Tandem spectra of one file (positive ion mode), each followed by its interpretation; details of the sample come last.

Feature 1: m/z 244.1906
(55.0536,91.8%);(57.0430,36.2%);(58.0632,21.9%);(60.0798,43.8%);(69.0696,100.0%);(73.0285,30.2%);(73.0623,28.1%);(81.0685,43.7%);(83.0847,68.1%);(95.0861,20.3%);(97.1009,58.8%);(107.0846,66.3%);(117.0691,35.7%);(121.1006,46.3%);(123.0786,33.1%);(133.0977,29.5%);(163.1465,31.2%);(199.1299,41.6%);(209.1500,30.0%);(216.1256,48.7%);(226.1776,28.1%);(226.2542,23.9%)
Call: Likely formula C13H25NO3 ([M+H]+, ion C13H26NO3+). Estimated probability 0.78. Observed at 120 s.
Annotated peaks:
121.1006: C9H13+
117.0691: C9H9+
107.0846: C8H11+
97.1009: C7H13+
95.0861: C7H11+
83.0847: C6H11+
81.0685: C6H9+
73.0285: C3H5O2+
69.0696: C5H9+
60.0798: C3H10N+
55.0536: C4H7+

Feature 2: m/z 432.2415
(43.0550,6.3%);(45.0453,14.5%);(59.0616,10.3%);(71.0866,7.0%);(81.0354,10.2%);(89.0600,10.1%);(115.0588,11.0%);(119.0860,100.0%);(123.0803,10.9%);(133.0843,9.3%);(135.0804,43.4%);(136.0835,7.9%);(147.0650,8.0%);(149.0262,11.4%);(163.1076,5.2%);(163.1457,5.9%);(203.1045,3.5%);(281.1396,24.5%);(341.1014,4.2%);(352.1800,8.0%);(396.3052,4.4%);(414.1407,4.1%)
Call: Small ions: 119.0860 C9H11+, 89.0600 C4H9O2+, 71.0866 C5H11+, 43.0550 C3H7+. No formula scored well. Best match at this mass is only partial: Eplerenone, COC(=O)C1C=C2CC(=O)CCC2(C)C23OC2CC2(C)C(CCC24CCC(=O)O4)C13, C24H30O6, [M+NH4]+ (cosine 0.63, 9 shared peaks). Observed at 114 s.

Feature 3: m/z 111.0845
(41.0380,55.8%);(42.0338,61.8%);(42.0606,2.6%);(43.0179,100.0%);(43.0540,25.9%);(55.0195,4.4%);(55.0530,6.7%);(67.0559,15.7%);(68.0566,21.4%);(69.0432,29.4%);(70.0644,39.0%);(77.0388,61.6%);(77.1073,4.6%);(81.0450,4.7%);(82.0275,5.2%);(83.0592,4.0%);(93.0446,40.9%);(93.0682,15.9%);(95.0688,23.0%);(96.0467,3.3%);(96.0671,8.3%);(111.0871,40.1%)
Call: No formula scored well. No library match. Observed at 132 s.

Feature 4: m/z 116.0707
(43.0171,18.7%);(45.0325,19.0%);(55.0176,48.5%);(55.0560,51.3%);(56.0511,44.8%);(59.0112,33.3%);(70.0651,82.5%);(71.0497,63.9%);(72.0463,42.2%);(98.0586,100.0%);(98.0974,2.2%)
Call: Tentative composition C5H10NO2+. Another ion of the same compound would help confirm this. Observed at 118 s.

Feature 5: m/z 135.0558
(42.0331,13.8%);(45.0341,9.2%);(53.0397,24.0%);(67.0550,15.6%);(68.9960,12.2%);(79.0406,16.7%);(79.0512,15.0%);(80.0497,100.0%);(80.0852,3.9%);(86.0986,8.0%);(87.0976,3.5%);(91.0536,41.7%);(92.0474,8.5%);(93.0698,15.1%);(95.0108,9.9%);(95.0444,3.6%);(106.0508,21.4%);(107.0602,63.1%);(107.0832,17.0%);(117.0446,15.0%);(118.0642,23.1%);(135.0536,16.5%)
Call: Likely formula C7H6N2O ([M+H]+, ion C7H7N2O+). Estimated probability 0.83. Observed at 123 s.
Annotated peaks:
135.0536: precursor
117.0446: C7H5N2+ (H2O lost)
107.0602: C6H7N2+ (CO lost)
80.0497: C5H6N+ (C2HNO lost)
79.0406: C5H5N+•
67.0550: C5H7+ (C2N2O lost)
53.0397: C4H5+ (C3H2N2O lost)
42.0331: C2H4N+ (C5H3NO lost)

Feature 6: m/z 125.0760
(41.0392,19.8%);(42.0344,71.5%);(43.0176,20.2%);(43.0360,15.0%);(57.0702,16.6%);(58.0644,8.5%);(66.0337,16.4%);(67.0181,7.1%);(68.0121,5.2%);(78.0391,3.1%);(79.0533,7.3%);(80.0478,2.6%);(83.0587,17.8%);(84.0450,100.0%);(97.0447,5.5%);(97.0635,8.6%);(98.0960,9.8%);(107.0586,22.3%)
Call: No formula scored well. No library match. Observed at 115 s.

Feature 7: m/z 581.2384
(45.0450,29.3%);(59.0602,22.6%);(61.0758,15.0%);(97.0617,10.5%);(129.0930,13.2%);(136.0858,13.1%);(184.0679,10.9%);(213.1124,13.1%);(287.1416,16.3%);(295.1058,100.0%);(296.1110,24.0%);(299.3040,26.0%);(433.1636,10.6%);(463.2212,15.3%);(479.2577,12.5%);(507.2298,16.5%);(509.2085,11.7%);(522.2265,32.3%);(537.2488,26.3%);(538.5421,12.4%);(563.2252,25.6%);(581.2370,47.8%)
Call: Precursor loses H2O to 563.2252, CO2 to 537.2488. Small ions: 61.0758 C2H9N2+, 59.0602 C2H7N2+. Candidate ion formulas, none certain: C25H37N6O8S+ (92% of fragment height). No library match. Observed at 114 s.

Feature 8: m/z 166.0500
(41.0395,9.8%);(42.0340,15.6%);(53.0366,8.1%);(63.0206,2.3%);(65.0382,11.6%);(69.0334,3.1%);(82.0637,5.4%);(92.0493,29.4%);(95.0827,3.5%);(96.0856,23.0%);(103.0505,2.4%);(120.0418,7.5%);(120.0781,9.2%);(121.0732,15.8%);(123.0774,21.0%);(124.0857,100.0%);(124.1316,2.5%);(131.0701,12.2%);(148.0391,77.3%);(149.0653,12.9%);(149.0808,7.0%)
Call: Likely formula C8H7NO3 ([M+H]+, ion C8H8NO3+). Some main peaks are unassigned, so the spectrum may be mixed. Observed at 134 s.

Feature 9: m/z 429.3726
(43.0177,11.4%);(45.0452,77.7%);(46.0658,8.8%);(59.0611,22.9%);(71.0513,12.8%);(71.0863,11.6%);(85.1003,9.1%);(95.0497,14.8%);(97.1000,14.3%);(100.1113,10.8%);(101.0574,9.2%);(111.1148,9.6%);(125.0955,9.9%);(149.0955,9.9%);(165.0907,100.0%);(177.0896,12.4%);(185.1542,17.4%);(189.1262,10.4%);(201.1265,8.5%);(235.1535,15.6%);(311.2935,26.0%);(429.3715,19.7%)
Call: Tentative composition C29H49O2+. Estimated probability 0.86. Observed at 119 s.
Annotated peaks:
429.3715: precursor
311.2935: C20H39O2+
201.1265: C14H17O+
189.1262: C13H17O+
185.1542: C11H21O2+
177.0896: C11H13O2+
165.0907: C10H13O2+
149.0955: C10H13O+
125.0955: C8H13O+
97.1000: C7H13+
95.0497: C6H7O+
85.1003: C6H13+
71.0863: C5H11+
43.0177: C2H3O+

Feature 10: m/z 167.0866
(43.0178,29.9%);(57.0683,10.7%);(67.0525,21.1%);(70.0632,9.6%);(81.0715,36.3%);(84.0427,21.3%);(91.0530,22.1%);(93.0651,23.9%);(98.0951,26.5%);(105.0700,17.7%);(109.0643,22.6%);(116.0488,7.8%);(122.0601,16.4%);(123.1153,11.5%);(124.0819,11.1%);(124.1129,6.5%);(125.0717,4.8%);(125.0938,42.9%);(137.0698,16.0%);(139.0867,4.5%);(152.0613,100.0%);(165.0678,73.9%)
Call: No formula scored well. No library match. Observed at 116 s.

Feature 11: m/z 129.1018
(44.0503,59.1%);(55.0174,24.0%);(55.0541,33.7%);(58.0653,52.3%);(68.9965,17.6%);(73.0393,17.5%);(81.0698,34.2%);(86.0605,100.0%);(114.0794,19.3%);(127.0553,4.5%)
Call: Likely formula C6H12N2O ([M+H]+, ion C6H13N2O+). Estimated probability 0.88. Observed at 122 s.
Annotated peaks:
86.0605: C4H8NO+ (C2H5N lost)
73.0393: C2H5N2O+ (C4H8 lost)
58.0653: C3H8N+ (C3H5NO lost)
55.0541: C4H7+ (C2H6N2O lost)
55.0174: C3H3O+ (C3H10N2 lost)
44.0503: C2H6N+ (C4H7NO lost)
Chance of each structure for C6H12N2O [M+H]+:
N-(1-methylpiperidin-4-ylidene)hydroxylamine, CN1CCC(=NO)CC1 0.11
1,3-dimethyl-1,3-diazinan-4-one, CN1CCC(=O)N(C)C1 0.05
N-[2-(aziridin-1-yl)ethyl]acetamide, CC(=O)NCCN1CC1 0.03
none of these 0.81

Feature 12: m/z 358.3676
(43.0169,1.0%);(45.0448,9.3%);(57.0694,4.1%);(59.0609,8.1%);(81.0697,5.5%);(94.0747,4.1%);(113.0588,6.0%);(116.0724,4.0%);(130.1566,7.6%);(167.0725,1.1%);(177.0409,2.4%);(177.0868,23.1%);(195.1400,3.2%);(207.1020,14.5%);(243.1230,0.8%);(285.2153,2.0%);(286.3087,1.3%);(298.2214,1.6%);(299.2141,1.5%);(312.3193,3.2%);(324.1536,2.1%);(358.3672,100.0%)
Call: Small ions: 81.0697 C6H9+, 59.0609 C2H7N2+, 57.0694 C4H9+. No formula scored well. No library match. Observed at 130 s.

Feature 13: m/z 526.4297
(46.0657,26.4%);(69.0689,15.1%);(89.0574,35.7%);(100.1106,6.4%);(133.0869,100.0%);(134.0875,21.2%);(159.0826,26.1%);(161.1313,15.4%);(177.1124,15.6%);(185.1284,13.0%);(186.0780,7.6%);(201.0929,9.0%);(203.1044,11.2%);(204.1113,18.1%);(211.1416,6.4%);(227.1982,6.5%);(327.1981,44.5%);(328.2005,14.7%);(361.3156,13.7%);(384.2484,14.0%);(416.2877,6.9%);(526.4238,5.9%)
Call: Tentative composition C27H60NO8+. This spectrum alone may not be enough to confirm it. Observed at 148 s.

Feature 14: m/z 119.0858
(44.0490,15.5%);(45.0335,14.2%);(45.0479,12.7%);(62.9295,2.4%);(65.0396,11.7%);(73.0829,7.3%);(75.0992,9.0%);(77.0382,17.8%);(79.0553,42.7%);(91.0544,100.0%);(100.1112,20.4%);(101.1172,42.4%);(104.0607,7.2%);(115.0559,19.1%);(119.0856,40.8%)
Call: Tentative composition C9H11+. Estimated probability 0.83. Observed at 159 s.
Annotated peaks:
119.0856: precursor
91.0544: C7H7+ (C2H4 lost)
79.0553: C6H7+ (C3H4 lost)
77.0382: C6H5+ (C3H6 lost)
65.0396: C5H5+ (C4H6 lost)

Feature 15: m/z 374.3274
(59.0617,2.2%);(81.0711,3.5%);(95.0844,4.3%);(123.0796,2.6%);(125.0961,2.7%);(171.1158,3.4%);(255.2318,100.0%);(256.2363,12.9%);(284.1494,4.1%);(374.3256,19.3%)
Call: Likely bis(2-hydroxyethyl)-methyl-(2-tetradecanoyloxyethyl)azanium, CCCCCCCCCCCCCC(=O)OCC[N+](C)(CCO)CCO or a close isomer (C21H44NO4, [M]+). Estimated probability 0.72. Observed at 132 s.
Annotated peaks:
374.3256: precursor
255.2318: C16H31O2+
95.0844: C7H11+
Chance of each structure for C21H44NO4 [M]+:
bis(2-hydroxyethyl)-methyl-(2-tetradecanoyloxyethyl)azanium, CCCCCCCCCCCCCC(=O)OCC[N+](C)(CCO)CCO 0.72
none of these 0.28

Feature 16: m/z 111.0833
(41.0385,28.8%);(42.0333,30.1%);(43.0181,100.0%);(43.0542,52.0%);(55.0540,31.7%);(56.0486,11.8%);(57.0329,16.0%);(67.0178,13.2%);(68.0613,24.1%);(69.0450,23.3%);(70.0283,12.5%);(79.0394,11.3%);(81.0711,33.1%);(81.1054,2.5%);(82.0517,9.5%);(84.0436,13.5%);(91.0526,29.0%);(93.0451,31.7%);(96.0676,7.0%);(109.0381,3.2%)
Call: No formula scored well. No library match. Observed at 125 s.

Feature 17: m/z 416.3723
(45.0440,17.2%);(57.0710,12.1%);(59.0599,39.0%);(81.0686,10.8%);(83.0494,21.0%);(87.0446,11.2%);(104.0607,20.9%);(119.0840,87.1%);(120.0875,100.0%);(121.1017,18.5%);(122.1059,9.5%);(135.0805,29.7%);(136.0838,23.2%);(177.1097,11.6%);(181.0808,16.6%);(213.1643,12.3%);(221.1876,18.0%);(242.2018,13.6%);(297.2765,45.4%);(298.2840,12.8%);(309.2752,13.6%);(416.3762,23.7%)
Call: Small ions: 121.1017 C9H13+, 87.0446 C4H7O2+, 59.0599 C2H7N2+, 57.0710 C4H9+. No formula scored well. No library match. Observed at 129 s.

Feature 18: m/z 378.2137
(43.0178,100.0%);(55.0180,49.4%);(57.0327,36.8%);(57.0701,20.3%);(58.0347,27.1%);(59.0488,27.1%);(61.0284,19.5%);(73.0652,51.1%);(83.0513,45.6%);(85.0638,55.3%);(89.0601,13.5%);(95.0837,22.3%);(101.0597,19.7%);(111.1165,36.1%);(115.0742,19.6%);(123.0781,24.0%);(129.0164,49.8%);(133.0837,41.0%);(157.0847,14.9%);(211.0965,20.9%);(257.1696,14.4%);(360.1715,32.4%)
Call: Small ions: 111.1165 C8H15+, 89.0601 C4H9O2+, 73.0652 C4H9O+, 61.0284 C2H5O2+, 59.0488 C3H7O+, 57.0701 C4H9+, 57.0327 C3H5O+, 55.0180 C3H3O+, 43.0178 C2H3O+. No formula scored well. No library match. Observed at 117 s.

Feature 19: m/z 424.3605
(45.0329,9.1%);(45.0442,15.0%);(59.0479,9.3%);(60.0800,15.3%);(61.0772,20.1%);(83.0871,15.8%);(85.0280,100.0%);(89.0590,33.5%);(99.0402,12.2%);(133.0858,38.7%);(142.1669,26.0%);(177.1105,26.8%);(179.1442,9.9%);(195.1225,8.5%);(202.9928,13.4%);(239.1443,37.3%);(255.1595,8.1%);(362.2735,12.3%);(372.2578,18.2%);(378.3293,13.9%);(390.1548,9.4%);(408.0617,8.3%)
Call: Small ions: 89.0590 C4H9O2+, 85.0280 C4H5O2+, 60.0800 C3H10N+, 59.0479 C3H7O+, 45.0329 C2H5O+. No formula scored well. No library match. Observed at 166 s.

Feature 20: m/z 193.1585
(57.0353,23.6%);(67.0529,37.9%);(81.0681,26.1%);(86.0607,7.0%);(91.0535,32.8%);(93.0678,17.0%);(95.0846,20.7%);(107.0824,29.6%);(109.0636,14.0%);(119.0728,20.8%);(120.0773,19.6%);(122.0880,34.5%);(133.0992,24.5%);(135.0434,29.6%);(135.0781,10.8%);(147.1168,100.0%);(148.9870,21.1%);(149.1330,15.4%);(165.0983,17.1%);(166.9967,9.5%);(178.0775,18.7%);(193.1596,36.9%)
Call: Likely formula C13H20O ([M+H]+, ion C13H21O+). Some main peaks are unassigned, so the spectrum may be mixed. Observed at 164 s.

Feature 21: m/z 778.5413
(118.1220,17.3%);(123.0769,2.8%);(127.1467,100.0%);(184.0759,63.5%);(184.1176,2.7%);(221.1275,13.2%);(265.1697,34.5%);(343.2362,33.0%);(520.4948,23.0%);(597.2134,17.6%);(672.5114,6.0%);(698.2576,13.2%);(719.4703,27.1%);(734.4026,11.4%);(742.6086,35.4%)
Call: Precursor loses C3H9N to 719.4703. Small ions: 118.1220 C6H16NO+. No formula scored well. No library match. Observed at 125 s.

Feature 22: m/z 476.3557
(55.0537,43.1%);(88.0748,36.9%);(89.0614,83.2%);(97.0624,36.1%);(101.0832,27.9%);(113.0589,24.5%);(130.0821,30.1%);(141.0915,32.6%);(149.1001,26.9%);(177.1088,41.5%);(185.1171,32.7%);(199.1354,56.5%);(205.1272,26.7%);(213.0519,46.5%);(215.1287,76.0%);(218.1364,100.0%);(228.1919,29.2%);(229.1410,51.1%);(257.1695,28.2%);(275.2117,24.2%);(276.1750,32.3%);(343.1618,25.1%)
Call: Small ions: 141.0915 C8H13O2+, 88.0748 C4H10NO+, 55.0537 C4H7+. No formula scored well. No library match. Observed at 131 s.

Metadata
Sample origin: Homo sapiens
MS platform: 6545 Q-TOF LC/MS
Study design: The study tests how chromatographic conditions affect compound identification in untargeted metabolomics of human samples. HILIC and reversed-phase LC were compared while varying injection volume, sample dilution, gradient length and iterative acquisition.
Sample metadata: dose: 2 uL injection
Project: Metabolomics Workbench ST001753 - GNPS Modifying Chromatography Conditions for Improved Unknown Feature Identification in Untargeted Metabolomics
